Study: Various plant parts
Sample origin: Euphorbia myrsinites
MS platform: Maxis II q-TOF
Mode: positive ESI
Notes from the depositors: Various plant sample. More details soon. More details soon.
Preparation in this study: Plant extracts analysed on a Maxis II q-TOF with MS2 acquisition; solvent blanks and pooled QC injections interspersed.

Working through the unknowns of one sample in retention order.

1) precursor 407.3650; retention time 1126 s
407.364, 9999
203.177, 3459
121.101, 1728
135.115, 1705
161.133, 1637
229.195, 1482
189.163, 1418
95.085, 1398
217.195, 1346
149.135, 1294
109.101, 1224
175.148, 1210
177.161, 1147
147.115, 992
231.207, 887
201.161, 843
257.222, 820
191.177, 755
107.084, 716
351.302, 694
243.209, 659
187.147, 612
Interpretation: Tentative composition C30H47+. A better scan would help confirm this.

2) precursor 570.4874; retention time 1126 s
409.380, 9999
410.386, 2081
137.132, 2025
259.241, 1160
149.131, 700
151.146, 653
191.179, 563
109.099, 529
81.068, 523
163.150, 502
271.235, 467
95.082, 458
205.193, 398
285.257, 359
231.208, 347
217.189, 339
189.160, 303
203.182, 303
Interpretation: Tentative composition C37H64NO3+.
Peaks:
  137.132 C10H17+
  191.179 C14H23+
  259.241 C19H31+
  409.380 C30H49+

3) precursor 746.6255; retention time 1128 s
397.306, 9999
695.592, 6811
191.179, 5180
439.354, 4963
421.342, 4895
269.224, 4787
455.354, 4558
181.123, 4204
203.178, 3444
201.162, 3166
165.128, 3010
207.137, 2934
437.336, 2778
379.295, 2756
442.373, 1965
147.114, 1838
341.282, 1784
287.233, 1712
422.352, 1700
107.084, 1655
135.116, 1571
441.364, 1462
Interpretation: Ion C46H84NO6+, likely [M+NH4]+ of C46H80O6; structure open.

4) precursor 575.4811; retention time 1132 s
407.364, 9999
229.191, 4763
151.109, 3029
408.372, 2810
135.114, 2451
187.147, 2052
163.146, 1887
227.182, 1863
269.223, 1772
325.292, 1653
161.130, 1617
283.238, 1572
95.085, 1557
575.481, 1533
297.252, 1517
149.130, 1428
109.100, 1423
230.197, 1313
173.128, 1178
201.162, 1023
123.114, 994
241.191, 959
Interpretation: Tentative composition C40H63O2+. A better scan would help confirm this. Some main peaks are unassigned, so the spectrum may be mixed.

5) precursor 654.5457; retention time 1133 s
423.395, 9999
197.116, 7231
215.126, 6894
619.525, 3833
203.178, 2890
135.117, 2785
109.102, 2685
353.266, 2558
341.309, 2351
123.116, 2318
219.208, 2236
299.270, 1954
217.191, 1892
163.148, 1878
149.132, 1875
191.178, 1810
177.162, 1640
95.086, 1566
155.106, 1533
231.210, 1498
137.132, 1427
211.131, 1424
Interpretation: Ion C42H72NO4+, likely [M+NH4]+ of C42H68O4; structure open.
Peaks:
  123.116 C9H15+
  135.117 C10H15+
  137.132 C10H17+
  155.106 C9H15O2+
  191.178 C14H23+
  197.116 C11H17O3+
  203.178 C15H23+
  211.131 C12H19O3+
  215.126 C11H19O4+
  231.210 C17H27+
  353.266 C21H37O4+
  423.395 C31H51+

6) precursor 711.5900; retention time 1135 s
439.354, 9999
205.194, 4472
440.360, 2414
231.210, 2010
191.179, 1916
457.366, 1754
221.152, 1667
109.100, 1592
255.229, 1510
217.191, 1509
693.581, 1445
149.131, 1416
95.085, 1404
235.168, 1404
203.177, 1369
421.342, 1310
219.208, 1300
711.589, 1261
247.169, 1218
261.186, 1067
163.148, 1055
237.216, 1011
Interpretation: Ion C46H79O5+, likely [M+H]+ of C46H78O5; structure open.
Peaks:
  95.085 C7H11+
  109.100 C8H13+
  163.148 C12H19+
  191.179 C14H23+
  205.194 C15H25+
  221.152 C14H21O2+
  231.210 C17H27+
  235.168 C15H23O2+
  247.169 C16H23O2+
  421.342 C30H45O+
  439.354 C30H47O2+
  457.366 C30H49O3+
  693.581 C46H77O4+ (H2O lost)
  711.589 C46H79O5+ precursor

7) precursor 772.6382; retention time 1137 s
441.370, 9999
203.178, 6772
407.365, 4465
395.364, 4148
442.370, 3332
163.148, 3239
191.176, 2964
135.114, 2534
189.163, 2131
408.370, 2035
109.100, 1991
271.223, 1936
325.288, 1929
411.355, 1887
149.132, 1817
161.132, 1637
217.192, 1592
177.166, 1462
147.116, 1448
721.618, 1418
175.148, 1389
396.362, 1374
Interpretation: Tentative composition C48H86NO6+. A better scan would help confirm this.
Peaks:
  109.100 C8H13+
  147.116 C11H15+
  163.148 C12H19+
  189.163 C14H21+
  203.178 C15H23+
  325.288 C24H37+
  395.364 C29H47+
  396.362 C28H46N+
  407.365 C30H47+
  441.370 C30H49O2+
  721.618 C44H83NO6+•

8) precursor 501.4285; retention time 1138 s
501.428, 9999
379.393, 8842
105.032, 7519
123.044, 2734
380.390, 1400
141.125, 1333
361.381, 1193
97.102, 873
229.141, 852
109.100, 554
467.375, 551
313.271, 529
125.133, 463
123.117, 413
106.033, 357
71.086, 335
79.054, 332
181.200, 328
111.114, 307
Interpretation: Fragments with one fitting formula: 123.044 C7H7O2+, 109.100 C8H13+, 97.102 C7H13+. No confident formula. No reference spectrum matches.

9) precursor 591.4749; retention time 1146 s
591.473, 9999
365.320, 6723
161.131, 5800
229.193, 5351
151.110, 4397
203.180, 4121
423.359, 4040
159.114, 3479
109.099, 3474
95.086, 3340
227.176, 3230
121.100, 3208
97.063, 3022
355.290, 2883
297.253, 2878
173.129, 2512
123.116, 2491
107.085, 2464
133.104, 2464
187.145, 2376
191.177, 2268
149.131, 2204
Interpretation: Tentative composition C40H63O3+.

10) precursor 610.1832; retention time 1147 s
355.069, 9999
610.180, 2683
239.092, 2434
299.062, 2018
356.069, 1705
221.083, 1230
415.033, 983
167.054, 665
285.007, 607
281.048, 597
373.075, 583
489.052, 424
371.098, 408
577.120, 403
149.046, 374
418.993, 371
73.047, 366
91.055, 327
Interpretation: Likely siloxane background ion.

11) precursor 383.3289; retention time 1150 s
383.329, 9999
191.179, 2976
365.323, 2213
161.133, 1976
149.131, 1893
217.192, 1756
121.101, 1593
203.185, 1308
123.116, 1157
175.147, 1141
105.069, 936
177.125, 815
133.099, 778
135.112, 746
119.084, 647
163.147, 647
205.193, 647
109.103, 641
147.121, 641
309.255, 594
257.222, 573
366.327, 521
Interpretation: The ion is C27H43O+.

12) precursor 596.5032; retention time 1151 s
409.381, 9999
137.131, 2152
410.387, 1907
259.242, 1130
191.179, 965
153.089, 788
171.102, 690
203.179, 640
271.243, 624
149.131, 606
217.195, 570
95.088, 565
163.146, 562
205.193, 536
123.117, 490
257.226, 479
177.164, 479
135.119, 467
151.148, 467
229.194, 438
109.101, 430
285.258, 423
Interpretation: Ion C39H66NO3+, likely [M+NH4]+ of C39H62O3; structure open.
Peaks:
  109.101 C8H13+
  123.117 C9H15+
  137.131 C10H17+
  151.148 C11H19+
  153.089 C9H13O2+
  163.146 C12H19+
  171.102 C9H15O3+
  191.179 C14H23+
  203.179 C15H23+
  205.193 C15H25+
  217.195 C16H25+
  229.194 C17H25+
  257.226 C19H29+
  259.242 C19H31+
  285.258 C21H33+
  409.381 C30H49+

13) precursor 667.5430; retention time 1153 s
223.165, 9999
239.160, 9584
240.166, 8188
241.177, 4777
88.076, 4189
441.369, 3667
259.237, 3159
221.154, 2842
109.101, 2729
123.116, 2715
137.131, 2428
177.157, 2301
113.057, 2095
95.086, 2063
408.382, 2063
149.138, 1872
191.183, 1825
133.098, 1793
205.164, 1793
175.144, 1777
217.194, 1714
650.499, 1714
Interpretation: Fragments with one fitting formula: 137.131 C10H17+, 123.116 C9H15+, 109.101 C8H13+, 95.086 C7H11+. No confident formula. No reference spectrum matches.

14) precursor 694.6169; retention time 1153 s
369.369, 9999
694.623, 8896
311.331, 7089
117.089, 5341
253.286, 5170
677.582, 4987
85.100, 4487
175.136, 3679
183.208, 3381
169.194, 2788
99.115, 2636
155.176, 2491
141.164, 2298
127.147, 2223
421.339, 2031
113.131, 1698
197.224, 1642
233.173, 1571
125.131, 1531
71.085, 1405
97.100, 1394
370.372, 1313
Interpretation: Fragments with one fitting formula: 169.194 C12H25+, 127.147 C9H19+, 125.131 C9H17+, 113.131 C8H17+, 85.100 C6H13+, 71.085 C5H11+. No confident formula. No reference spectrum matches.

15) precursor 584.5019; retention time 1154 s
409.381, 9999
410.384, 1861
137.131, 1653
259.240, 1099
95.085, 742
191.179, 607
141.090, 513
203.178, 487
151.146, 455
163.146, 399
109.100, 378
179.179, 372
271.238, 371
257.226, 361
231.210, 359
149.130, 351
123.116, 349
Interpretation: Ion C38H66NO3+, likely [M+NH4]+ of C38H62O3; structure open. Class: Prenol lipids.
Peaks:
  95.085 C7H11+
  137.131 C10H17+
  141.090 C8H13O2+
  191.179 C14H23+
  203.178 C15H23+
  259.240 C19H31+
  409.381 C30H49+
